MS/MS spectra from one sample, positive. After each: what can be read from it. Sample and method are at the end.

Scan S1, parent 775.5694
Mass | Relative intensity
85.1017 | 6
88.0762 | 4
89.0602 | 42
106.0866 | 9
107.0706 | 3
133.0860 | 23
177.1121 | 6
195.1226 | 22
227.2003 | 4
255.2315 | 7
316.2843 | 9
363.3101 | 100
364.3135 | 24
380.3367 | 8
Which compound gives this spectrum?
Small ions: 133.0860 C6H13O3+, 106.0866 C4H12NO2+, 89.0602 C4H9O2+, 85.1017 C6H13+. Often a marker: 133.0860 (polyethylene glycol unit), 89.0602 (polyethylene glycol unit); isomers are possible. Observed at 5.3 min.

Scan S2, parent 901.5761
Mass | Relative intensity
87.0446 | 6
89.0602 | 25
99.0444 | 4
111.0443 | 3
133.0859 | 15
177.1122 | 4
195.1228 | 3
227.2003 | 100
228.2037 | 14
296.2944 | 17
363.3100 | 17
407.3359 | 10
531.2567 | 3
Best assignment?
Small ions: 133.0859 C6H13O3+, 89.0602 C4H9O2+, 87.0446 C4H7O2+. Often a marker: 89.0602 (polyethylene glycol unit); isomers are possible. Observed at 5.3 min.

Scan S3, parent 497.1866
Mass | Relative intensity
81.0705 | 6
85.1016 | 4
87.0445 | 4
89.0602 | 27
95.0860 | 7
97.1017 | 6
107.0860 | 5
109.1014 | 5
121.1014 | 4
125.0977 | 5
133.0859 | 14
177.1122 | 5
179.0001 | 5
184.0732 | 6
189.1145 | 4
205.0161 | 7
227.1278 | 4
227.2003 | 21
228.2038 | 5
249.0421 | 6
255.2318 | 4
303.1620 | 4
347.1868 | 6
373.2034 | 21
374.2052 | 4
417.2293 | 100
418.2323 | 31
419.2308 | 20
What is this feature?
Precursor loses SO3 to 417.2293. Small ions: 133.0859 C6H13O3+, 97.1017 C7H13+, 95.0860 C7H11+, 89.0602 C4H9O2+, 81.0705 C6H9+. Often a marker: 89.0602 (polyethylene glycol unit); isomers are possible. Observed at 5.3 min.

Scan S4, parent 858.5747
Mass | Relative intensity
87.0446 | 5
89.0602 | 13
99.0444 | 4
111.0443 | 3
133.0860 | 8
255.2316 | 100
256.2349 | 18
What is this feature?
Ion formula probably C40H85NNaO16+. Another ion of the same compound would help confirm this. Confidence 0.52. Observed at 5.6 min.
Peak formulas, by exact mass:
  255.2316 C16H31O2+
  133.0860 C6H13O3+
  99.0444 C5H7O2+
  89.0602 C4H9O2+
  87.0446 C4H7O2+

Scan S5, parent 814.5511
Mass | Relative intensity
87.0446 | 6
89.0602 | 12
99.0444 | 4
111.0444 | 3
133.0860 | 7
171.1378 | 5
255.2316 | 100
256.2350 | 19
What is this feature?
Ion formula probably C38H81NNaO15+. Another ion of the same compound would help confirm this. Confidence 0.66. Observed at 5.6 min.
Peak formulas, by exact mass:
  255.2316 C16H31O2+
  171.1378 C10H19O2+
  133.0860 C6H13O3+
  89.0602 C4H9O2+
  87.0446 C4H7O2+

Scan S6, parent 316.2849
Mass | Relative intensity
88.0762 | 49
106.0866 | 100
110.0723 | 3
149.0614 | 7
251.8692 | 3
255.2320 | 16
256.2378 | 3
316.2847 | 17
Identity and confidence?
Ion formula probably C18H38NO3+. This spectrum alone may not be enough to confirm it. Confidence 0.69. Observed at 7.0 min.
Peak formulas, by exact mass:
  316.2847 precursor
  255.2320 C16H31O2+ (C2H7NO lost)
  106.0866 C4H12NO2+
  88.0762 C4H10NO+

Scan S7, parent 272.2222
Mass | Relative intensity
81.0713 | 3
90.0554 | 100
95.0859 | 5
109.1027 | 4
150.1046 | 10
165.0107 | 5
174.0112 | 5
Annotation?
C15H30NO3+; most likely C15H29NO3 as [M+H]+. No structure assigned. This scan alone may not settle the call. Confidence 0.92. Observed at 7.0 min.
Peak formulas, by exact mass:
  95.0859 C7H11+
  90.0554 C3H8NO2+

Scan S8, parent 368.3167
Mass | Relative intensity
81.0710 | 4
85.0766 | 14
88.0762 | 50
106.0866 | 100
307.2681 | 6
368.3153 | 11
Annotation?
Tentative formulas, best first: C22H42NO3+ (score 0.69, explains 42%). If right, neutral C22H41NO3, [M+H]+. Under C22H42NO3+: assigned ions: 106.0866 C4H12NO2+, 88.0762 C4H10NO+. Observed at 7.1 min.

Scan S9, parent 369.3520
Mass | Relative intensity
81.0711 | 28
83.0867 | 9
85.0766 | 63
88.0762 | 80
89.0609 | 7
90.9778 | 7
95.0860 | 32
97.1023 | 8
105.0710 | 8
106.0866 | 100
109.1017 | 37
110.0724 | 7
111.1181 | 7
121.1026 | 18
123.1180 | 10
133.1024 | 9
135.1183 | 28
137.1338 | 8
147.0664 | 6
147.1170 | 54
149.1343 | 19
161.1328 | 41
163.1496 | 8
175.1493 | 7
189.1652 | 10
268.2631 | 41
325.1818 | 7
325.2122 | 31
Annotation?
Small ions: 161.1328 C12H17+, 147.1170 C11H15+, 109.1017 C8H13+, 106.0866 C4H12NO2+, 95.0860 C7H11+, 88.0762 C4H10NO+, 85.0766 C4H9N2+. Observed at 7.4 min.

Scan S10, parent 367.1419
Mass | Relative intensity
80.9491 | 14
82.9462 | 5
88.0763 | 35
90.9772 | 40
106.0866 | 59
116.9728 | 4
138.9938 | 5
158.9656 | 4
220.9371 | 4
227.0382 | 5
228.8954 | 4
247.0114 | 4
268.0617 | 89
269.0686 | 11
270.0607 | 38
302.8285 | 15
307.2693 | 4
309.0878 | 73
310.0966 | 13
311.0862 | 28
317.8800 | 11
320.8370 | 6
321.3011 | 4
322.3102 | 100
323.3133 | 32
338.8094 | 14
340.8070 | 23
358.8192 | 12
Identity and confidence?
Small ions: 106.0866 C4H12NO2+, 88.0763 C4H10NO+. Observed at 7.8 min.

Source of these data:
Listed for the study as a whole: Homo sapiens, environmental samples
Acquired on: Orbitrap (Q-Exactive)
Study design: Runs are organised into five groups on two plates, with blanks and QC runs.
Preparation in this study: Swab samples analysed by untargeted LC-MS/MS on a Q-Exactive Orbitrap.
Material: swab
